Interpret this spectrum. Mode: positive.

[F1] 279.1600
large (>10%): m/z 149.022 [C8H5O3+ (C8H18O lost)] 150.028 201.048
Likely formula C16H22O4 ([M+H]+, ion C16H23O4+). Eluted at 1.7 min.
Possible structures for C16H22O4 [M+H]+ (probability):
  Diisobutyl phthalate, CC(C)COC(=O)c1ccccc1C(=O)OCC(C)C (0.30)
  Dibutyl phthalate, CCCCOC(=O)c1ccccc1C(=O)OCCCC (0.05)
  Octyl hydrogen phthalate, CCCCCCCCOC(=O)c1ccccc1C(=O)O (0.04)
  none of these (0.61)

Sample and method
Instrument: impact
Sample metadata: run type: blank; method: C18 RP-UHPLC, Bruker Maxis Impact, positive mode LC-MS/MS
Repository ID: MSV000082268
